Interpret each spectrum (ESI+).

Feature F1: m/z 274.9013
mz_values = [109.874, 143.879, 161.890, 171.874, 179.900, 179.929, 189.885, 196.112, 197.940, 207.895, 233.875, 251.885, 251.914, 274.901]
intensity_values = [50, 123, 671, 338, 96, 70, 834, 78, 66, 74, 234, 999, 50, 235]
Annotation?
Reads as inorganic or metal-containing ion. Estimated probability 0.80. RT = 858 s

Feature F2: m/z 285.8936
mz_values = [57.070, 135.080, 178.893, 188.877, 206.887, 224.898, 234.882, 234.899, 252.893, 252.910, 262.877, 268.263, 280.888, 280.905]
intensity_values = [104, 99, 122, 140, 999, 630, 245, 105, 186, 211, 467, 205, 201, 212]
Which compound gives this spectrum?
Reads as inorganic or metal-containing ion. Estimated probability 0.80. RT = 859 s

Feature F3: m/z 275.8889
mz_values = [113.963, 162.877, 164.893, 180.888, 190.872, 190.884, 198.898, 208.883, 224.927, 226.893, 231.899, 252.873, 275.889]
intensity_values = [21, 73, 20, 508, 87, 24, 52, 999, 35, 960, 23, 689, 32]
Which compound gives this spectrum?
Reads as inorganic or metal-containing ion. Estimated probability 0.80. RT = 863 s

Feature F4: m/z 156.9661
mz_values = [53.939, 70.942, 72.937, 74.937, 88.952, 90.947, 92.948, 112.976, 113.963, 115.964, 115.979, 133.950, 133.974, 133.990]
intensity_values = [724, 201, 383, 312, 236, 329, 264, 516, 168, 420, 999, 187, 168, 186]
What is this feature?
Reads as inorganic or metal-containing ion. Estimated probability 0.80. RT = 864 s

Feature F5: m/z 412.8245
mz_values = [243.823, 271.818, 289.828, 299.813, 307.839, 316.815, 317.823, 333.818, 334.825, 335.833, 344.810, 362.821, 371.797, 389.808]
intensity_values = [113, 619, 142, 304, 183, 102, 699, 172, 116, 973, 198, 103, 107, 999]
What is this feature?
Reads as inorganic or metal-containing ion. Estimated probability 0.80. RT = 867 s

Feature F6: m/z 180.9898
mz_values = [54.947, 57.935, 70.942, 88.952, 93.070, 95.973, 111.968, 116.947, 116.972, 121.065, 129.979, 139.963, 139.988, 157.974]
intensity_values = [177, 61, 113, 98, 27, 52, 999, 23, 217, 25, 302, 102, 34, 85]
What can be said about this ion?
Reads as inorganic or metal-containing ion. Estimated probability 0.80. RT = 867 s

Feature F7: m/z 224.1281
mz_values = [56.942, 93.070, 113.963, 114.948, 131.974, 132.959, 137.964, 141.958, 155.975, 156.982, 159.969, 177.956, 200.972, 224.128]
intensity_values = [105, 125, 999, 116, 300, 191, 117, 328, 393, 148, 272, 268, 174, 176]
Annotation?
Ion formula probably C12H18NO3+. This spectrum alone may not be enough to confirm it. Some main peaks are unassigned, so the spectrum may be mixed. RT = 869 s

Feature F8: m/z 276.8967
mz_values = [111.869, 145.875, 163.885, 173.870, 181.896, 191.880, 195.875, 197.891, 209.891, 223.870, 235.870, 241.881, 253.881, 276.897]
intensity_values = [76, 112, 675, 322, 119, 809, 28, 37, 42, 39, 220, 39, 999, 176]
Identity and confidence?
Reads as inorganic or metal-containing ion. Estimated probability 0.80. RT = 870 s

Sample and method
Acquired on: Orbitrap Fusion Lumos
Study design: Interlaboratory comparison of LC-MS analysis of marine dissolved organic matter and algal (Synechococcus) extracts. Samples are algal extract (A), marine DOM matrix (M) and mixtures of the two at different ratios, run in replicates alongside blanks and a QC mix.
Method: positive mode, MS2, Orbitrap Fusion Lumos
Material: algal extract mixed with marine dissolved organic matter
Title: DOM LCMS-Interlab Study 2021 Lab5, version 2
